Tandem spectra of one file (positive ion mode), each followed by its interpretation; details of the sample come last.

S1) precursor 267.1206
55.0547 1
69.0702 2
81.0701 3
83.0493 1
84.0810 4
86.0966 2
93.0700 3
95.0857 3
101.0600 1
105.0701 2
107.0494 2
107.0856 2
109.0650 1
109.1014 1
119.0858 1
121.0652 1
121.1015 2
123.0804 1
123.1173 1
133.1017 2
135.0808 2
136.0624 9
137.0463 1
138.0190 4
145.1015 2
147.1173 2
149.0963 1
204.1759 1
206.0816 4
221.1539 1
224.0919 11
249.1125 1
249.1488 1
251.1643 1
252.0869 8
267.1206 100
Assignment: Small ions: 137.0463 C5H5N4O+, 136.0624 C5H6N5+, 123.1173 C9H15+, 123.0804 C8H11O+, 121.1015 C9H13+, 109.1014 C8H13+, 109.0650 C7H9O+, 107.0856 C8H11+, 105.0701 C8H9+, 101.0600 C5H9O2+, 95.0857 C7H11+, 93.0700 C7H9+, 86.0966 C5H12N+, 84.0810 C5H10N+, 83.0493 C5H7O+, 81.0701 C6H9+, 69.0702 C5H9+, 55.0547 C4H7+. Often a marker: 136.0624 (protonated adenine), 84.0810 (lysine or pipecolate immonium); isomers are possible. Elutes at 3.0 min.

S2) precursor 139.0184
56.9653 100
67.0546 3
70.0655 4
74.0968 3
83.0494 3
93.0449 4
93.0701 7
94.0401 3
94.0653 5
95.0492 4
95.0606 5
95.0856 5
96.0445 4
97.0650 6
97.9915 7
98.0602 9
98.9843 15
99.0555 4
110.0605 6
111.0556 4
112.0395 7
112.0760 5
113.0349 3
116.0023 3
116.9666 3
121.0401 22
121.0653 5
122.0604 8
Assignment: Not annotated. Elutes at 3.0 min.

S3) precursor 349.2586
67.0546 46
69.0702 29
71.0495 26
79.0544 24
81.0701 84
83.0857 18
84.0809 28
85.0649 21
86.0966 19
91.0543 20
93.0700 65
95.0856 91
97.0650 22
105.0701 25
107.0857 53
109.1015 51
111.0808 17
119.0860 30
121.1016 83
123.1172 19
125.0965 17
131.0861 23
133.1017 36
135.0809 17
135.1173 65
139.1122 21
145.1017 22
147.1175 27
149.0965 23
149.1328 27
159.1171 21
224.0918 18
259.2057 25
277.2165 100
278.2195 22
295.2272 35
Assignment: Mass differences fit 3 H2O to 295.2272. Small ions: 149.1328 C11H17+, 149.0965 C10H13O+, 147.1175 C11H15+, 145.1017 C11H13+, 139.1122 C9H15O+, 135.1173 C10H15+, 135.0809 C9H11O+, 133.1017 C10H13+, 131.0861 C10H11+, 125.0965 C8H13O+, 123.1172 C9H15+, 121.1016 C9H13+, 119.0860 C9H11+, 111.0808 C7H11O+, 109.1015 C8H13+, 107.0857 C8H11+, 105.0701 C8H9+, 97.0650 C6H9O+, 95.0856 C7H11+, 93.0700 C7H9+, 91.0543 C7H7+, 86.0966 C5H12N+, 85.0649 C5H9O+, 84.0809 C5H10N+, 83.0857 C6H11+, 81.0701 C6H9+, 79.0544 C6H7+, 71.0495 C4H7O+, 69.0702 C5H9+, 67.0546 C5H7+. Often a marker: 91.0543 (benzyl or tropylium), 86.0966 (leucine or isoleucine immonium), 84.0809 (lysine or pipecolate immonium); isomers are possible. Elutes at 3.0 min.

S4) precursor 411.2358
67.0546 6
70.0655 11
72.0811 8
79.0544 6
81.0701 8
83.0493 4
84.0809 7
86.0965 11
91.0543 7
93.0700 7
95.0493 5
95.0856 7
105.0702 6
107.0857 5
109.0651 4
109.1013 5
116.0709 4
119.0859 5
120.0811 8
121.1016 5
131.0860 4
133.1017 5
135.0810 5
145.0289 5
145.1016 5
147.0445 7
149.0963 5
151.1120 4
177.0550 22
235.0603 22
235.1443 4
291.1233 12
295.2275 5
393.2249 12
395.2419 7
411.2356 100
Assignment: Mass differences fit H2O to 393.2249. Small ions: 151.1120 C10H15O+, 149.0963 C10H13O+, 145.1016 C11H13+, 135.0810 C9H11O+, 133.1017 C10H13+, 131.0860 C10H11+, 121.1016 C9H13+, 120.0811 C8H10N+, 119.0859 C9H11+, 116.0709 C5H10NO2+, 109.1013 C8H13+, 109.0651 C7H9O+, 107.0857 C8H11+, 105.0702 C8H9+, 95.0856 C7H11+, 95.0493 C6H7O+, 93.0700 C7H9+, 91.0543 C7H7+, 86.0965 C5H12N+, 84.0809 C5H10N+, 83.0493 C5H7O+, 81.0701 C6H9+, 79.0544 C6H7+, 72.0811 C4H10N+, 70.0655 C4H8N+, 67.0546 C5H7+. Often a marker: 120.0811 (phenylalanine immonium), 91.0543 (benzyl or tropylium), 86.0965 (leucine or isoleucine immonium); isomers are possible. Elutes at 3.0 min.

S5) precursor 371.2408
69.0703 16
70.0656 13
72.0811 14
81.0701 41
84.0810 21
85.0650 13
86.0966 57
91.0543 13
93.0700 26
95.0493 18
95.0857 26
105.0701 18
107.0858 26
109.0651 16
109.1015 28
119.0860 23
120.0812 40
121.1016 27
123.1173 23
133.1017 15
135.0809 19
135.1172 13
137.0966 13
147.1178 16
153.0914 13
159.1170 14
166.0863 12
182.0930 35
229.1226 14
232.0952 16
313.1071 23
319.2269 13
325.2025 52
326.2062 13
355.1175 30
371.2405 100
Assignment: Small ions: 159.1170 C12H15+, 147.1178 C11H15+, 137.0966 C9H13O+, 135.1172 C10H15+, 135.0809 C9H11O+, 133.1017 C10H13+, 123.1173 C9H15+, 121.1016 C9H13+, 120.0812 C8H10N+, 119.0860 C9H11+, 109.1015 C8H13+, 109.0651 C7H9O+, 107.0858 C8H11+, 105.0701 C8H9+, 95.0857 C7H11+, 95.0493 C6H7O+, 93.0700 C7H9+, 91.0543 C7H7+, 86.0966 C5H12N+, 85.0650 C5H9O+, 84.0810 C5H10N+, 81.0701 C6H9+, 72.0811 C4H10N+, 70.0656 C4H8N+, 69.0703 C5H9+. Often a marker: 120.0812 (phenylalanine immonium), 91.0543 (benzyl or tropylium), 86.0966 (leucine or isoleucine immonium); isomers are possible. Elutes at 3.0 min.

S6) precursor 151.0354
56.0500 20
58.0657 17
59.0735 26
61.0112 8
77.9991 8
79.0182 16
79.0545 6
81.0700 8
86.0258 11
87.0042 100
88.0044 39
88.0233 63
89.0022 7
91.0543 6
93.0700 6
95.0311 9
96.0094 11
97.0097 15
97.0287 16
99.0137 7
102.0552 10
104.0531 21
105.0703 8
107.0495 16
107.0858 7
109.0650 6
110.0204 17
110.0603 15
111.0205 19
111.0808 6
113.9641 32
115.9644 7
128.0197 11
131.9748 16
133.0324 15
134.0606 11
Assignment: Small ions: 97.0287 C5H5O2+, 79.0545 C6H7+. Elutes at 3.0 min.

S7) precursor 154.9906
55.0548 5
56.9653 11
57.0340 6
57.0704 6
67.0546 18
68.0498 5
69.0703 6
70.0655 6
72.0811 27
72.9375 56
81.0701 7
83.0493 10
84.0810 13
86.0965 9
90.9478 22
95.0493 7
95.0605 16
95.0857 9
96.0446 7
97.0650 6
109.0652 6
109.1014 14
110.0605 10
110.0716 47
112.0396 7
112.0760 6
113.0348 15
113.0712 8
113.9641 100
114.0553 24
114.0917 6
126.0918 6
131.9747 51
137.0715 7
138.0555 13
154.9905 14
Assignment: Reads as iron adduct ion (FeC4H7N2O+). Confidence 0.95. Elutes at 3.0 min.

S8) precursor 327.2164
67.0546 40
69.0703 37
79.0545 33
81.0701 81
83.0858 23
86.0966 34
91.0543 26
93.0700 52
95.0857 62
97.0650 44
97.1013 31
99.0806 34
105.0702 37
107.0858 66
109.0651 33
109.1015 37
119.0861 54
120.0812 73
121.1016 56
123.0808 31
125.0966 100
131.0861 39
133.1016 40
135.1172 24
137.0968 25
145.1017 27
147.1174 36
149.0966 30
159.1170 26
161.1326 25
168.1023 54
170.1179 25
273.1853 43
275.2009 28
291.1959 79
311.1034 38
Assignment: Mass differences fit 2 H2O to 291.1959, 3 H2O to 273.1853. Small ions: 161.1326 C12H17+, 149.0966 C10H13O+, 147.1174 C11H15+, 145.1017 C11H13+, 137.0968 C9H13O+, 135.1172 C10H15+, 133.1016 C10H13+, 131.0861 C10H11+, 125.0966 C8H13O+, 123.0808 C8H11O+, 121.1016 C9H13+, 120.0812 C8H10N+, 119.0861 C9H11+, 109.1015 C8H13+, 109.0651 C7H9O+, 107.0858 C8H11+, 105.0702 C8H9+, 99.0806 C6H11O+, 97.1013 C7H13+, 97.0650 C6H9O+, 95.0857 C7H11+, 93.0700 C7H9+, 91.0543 C7H7+, 86.0966 C5H12N+, 83.0858 C6H11+, 81.0701 C6H9+, 79.0545 C6H7+, 69.0703 C5H9+, 67.0546 C5H7+. Often a marker: 120.0812 (phenylalanine immonium), 91.0543 (benzyl or tropylium), 86.0966 (leucine or isoleucine immonium); isomers are possible. Elutes at 3.0 min.

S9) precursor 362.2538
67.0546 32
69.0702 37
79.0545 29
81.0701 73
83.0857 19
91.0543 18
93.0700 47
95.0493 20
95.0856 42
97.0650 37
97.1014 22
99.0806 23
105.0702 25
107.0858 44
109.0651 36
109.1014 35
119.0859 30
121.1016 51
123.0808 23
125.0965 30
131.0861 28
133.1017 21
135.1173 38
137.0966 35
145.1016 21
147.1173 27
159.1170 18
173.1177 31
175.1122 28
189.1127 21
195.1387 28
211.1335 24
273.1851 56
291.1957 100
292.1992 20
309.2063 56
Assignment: [M+NH4]+ of C18H32O6; a weak lead is delta14-9-PhytoF, CCC(O)C=CC(O)C1CC(O)C(CCCCCCCC(=O)O)O1 or something close to it. Confidence 0.59. Elutes at 3.0 min.
Fragment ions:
- m/z 309.2063 C18H29O4+ (loss of 2 H2O + NH3)
- m/z 291.1957 C18H27O3+ (loss of H9NO3)
- m/z 273.1851 C18H25O2+ (loss of H11NO4)
- m/z 195.1387 C12H19O2+
- m/z 189.1127 C9H17O4+
- m/z 175.1122 C12H15O+
- m/z 173.1177 C9H17O3+
- m/z 159.1170 C12H15+
- m/z 147.1173 C11H15+
- m/z 145.1016 C11H13+
- m/z 137.0966 C9H13O+
- m/z 135.1173 C10H15+
- m/z 133.1017 C10H13+
- m/z 131.0861 C10H11+
- m/z 125.0965 C8H13O+
- m/z 123.0808 C8H11O+
- m/z 121.1016 C9H13+
- m/z 119.0859 C9H11+
- m/z 109.1014 C8H13+
- m/z 109.0651 C7H9O+
- m/z 107.0858 C8H11+
- m/z 105.0702 C8H9+
- m/z 99.0806 C6H11O+
- m/z 97.1014 C7H13+
- m/z 97.0650 C6H9O+
- m/z 95.0856 C7H11+
- m/z 95.0493 C6H7O+
- m/z 93.0700 C7H9+
- m/z 91.0543 C7H7+
- m/z 83.0857 C6H11+
- m/z 81.0701 C6H9+
- m/z 79.0545 C6H7+
- m/z 69.0702 C5H9+
- m/z 67.0546 C5H7+
Ranked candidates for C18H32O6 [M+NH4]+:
- 13% delta14-10-PhytoF, CCC(O)C=CC1OC(C(O)CCCCCCCC(=O)O)CC1O
- 9% delta14-9-PhytoF, CCC(O)C=CC(O)C1CC(O)C(CCCCCCCC(=O)O)O1
- 4% delta10-13-PhytoF, CCC1OC(C(O)C=CC(O)CCCCCCCC(=O)O)CC1O
- 4% FA 18:2+4O, CCC(O)C1CC(O)C(C=CC(O)CCCCCCCC(=O)O)O1
- 70% not listed

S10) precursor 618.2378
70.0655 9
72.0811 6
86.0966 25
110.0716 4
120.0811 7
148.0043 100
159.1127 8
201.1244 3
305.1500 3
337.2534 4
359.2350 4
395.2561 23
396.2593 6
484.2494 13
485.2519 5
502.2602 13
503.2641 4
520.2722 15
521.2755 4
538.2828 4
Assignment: [M+Na]+ of C26H45NO10S2; a weak lead is 3-Sulfocholyltaurine, CC(CCC(=O)NCCS(=O)(=O)O)C1CCC2C3C(O)CC4CC(OS(=O)(=O)O)CCC4(C)C3CC(O)C12C or something close to it. Likely class: Steroids and steroid derivatives. Confidence 0.50. Elutes at 3.1 min.
Fragment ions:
- m/z 520.2722 C26H43NNaO6S+ (loss of H2O4S)
- m/z 148.0043 C2H7NNaO3S+
- m/z 120.0811 C8H10N+
- m/z 86.0966 C5H12N+
- m/z 72.0811 C4H10N+
- m/z 70.0655 C4H8N+
Ranked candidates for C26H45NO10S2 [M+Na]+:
- 10% CC(CCC(=O)NCCS(=O)(=O)O)C1CCC2C3C(OS(=O)(=O)O)CC4CC(O)CCC4(C)C3CC(O)C12C
- 9% 3-Sulfocholyltaurine, CC(CCC(=O)NCCS(=O)(=O)O)C1CCC2C3C(O)CC4CC(OS(=O)(=O)O)CCC4(C)C3CC(O)C12C
- 6% CC(CCC(=O)NCCS(=O)(=O)O)C1CCC2C3C(OS(=O)(=O)O)C(O)C4CC(O)CCC4(C)C3CCC12C
- 75% not listed

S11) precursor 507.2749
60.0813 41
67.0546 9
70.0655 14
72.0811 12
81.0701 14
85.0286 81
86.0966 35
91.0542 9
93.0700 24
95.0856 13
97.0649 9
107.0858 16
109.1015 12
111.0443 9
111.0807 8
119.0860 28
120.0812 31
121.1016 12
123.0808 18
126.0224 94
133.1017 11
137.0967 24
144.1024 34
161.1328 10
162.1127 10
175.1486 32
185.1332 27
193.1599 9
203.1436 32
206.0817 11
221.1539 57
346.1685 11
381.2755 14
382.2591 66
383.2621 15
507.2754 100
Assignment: Ion C23H43N2O8S+, likely [M+H]+ of C23H42N2O8S; structure open. Confidence 0.77. Elutes at 3.1 min.
Fragment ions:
- m/z 507.2754 precursor
- m/z 382.2591 C21H36NO5+
- m/z 381.2755 C21H37N2O4+
- m/z 346.1685 C16H28NO5S+
- m/z 221.1539 C14H21O2+
- m/z 206.0817 C11H12NO3+
- m/z 203.1436 C14H19O+
- m/z 193.1599 C13H21O+
- m/z 185.1332 C14H17+
- m/z 175.1486 C13H19+
- m/z 162.1127 C7H16NO3+
- m/z 161.1328 C12H17+
- m/z 144.1024 C7H14NO2+
- m/z 137.0967 C9H13O+
- m/z 133.1017 C10H13+
- m/z 126.0224 C2H8NO3S+
- m/z 123.0808 C8H11O+
- m/z 121.1016 C9H13+
- m/z 120.0812 C8H10N+
- m/z 119.0860 C9H11+
- m/z 111.0807 C7H11O+
- m/z 111.0443 C6H7O2+
- m/z 109.1015 C8H13+
- m/z 107.0858 C8H11+
- m/z 97.0649 C6H9O+
- m/z 95.0856 C7H11+
- m/z 93.0700 C7H9+
- m/z 91.0542 C7H7+
- m/z 86.0966 C5H12N+
- m/z 85.0286 C4H5O2+
- m/z 81.0701 C6H9+
- m/z 72.0811 C4H10N+
- m/z 70.0655 C4H8N+
- m/z 67.0546 C5H7+
- m/z 60.0813 C3H10N+
Ranked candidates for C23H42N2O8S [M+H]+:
- 11% C[N+](C)(C)CC(CC(=O)[O-])OC(=O)CCCCCCCC=CCCCC(=O)NCCS(=O)(=O)O (in silico)
- 89% not listed

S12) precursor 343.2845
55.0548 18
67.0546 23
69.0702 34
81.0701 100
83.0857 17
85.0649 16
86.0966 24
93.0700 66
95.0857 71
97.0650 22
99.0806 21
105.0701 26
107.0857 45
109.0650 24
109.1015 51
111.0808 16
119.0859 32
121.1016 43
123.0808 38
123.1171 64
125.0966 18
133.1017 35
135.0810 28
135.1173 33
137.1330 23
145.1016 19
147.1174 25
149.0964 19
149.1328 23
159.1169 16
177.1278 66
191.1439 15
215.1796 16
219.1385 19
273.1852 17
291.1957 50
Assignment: Small ions: 137.1330 C10H17+, 135.1173 C10H15+, 135.0810 C9H11O+, 133.1017 C10H13+, 125.0966 C8H13O+, 123.1171 C9H15+, 123.0808 C8H11O+, 121.1016 C9H13+, 119.0859 C9H11+, 111.0808 C7H11O+, 109.1015 C8H13+, 109.0650 C7H9O+, 107.0857 C8H11+, 105.0701 C8H9+, 99.0806 C6H11O+, 97.0650 C6H9O+, 95.0857 C7H11+, 93.0700 C7H9+, 86.0966 C5H12N+, 85.0649 C5H9O+, 83.0857 C6H11+, 81.0701 C6H9+, 69.0702 C5H9+, 67.0546 C5H7+, 55.0548 C4H7+. Often a marker: 86.0966 (leucine or isoleucine immonium); isomers are possible. Elutes at 3.1 min.

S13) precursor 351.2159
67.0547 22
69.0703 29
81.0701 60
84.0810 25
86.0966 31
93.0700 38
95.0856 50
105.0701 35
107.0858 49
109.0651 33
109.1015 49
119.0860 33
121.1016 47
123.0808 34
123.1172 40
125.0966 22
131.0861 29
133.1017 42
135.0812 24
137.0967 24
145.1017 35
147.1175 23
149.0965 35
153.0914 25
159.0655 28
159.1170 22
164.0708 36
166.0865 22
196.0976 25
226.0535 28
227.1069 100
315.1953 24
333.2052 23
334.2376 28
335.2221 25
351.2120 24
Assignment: Mass differences fit H2O to 333.2052, 2 H2O to 315.1953. Small ions: 159.1170 C12H15+, 159.0655 C7H11O4+, 149.0965 C10H13O+, 147.1175 C11H15+, 145.1017 C11H13+, 137.0967 C9H13O+, 135.0812 C9H11O+, 133.1017 C10H13+, 131.0861 C10H11+, 125.0966 C8H13O+, 123.1172 C9H15+, 123.0808 C8H11O+, 121.1016 C9H13+, 119.0860 C9H11+, 109.1015 C8H13+, 109.0651 C7H9O+, 107.0858 C8H11+, 105.0701 C8H9+, 95.0856 C7H11+, 93.0700 C7H9+, 86.0966 C5H12N+, 84.0810 C5H10N+, 81.0701 C6H9+, 69.0703 C5H9+, 67.0547 C5H7+. Often a marker: 86.0966 (leucine or isoleucine immonium), 84.0810 (lysine or pipecolate immonium); isomers are possible. Elutes at 3.1 min.

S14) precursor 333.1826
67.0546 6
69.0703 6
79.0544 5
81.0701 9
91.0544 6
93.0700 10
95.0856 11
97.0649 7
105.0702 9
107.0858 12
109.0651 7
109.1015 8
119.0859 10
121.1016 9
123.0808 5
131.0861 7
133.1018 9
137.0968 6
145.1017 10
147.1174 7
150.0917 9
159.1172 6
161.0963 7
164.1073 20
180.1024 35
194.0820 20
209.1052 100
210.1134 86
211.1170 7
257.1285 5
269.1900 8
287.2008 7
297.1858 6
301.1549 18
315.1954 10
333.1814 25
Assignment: Tentative composition C18H25N2O4+. Confidence 0.52. Elutes at 3.1 min.
Fragment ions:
- m/z 333.1814 precursor
- m/z 301.1549 C17H21N2O3+ (loss of CH4O)
- m/z 257.1285 C15H17N2O2+ (loss of C3H8O2)
- m/z 210.1134 C11H16NO3+
- m/z 209.1052 C11H15NO3+•
- m/z 194.0820 C10H12NO3+
- m/z 180.1024 C10H14NO2+
- m/z 164.1073 C10H14NO+
- m/z 161.0963 C11H13O+
- m/z 159.1172 C12H15+
- m/z 150.0917 C9H12NO+
- m/z 147.1174 C11H15+
- m/z 145.1017 C11H13+
- m/z 137.0968 C9H13O+
- m/z 133.1018 C10H13+
- m/z 131.0861 C10H11+
- m/z 123.0808 C8H11O+
- m/z 121.1016 C9H13+
- m/z 119.0859 C9H11+
- m/z 109.1015 C8H13+
- m/z 109.0651 C7H9O+
- m/z 107.0858 C8H11+
- m/z 105.0702 C8H9+
- m/z 97.0649 C6H9O+
- m/z 95.0856 C7H11+
- m/z 93.0700 C7H9+
- m/z 91.0544 C7H7+
- m/z 81.0701 C6H9+
- m/z 79.0544 C6H7+
- m/z 69.0703 C5H9+
- m/z 67.0546 C5H7+

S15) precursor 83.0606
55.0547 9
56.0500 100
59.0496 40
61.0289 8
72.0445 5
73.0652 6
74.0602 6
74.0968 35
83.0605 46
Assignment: Tentatively Fomepizole, Cc1cn[nH]c1 (C4H6N2, [M+H]+). Likely class: Azoles. Confidence 0.63. Elutes at 3.1 min.
Fragment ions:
- m/z 83.0605 precursor
- m/z 56.0500 C3H6N+ (loss of HCN)
Ranked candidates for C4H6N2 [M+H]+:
- 63% Fomepizole, Cc1cn[nH]c1
- 6% 4-methylimidazole, Cc1cnc[nH]1
- 31% not listed

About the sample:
Sample origin: Mus musculus
Instrument: Q Exactive
Study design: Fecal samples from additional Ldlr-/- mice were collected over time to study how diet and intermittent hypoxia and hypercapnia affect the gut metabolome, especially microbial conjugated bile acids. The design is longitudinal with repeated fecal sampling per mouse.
Material: feces
Title: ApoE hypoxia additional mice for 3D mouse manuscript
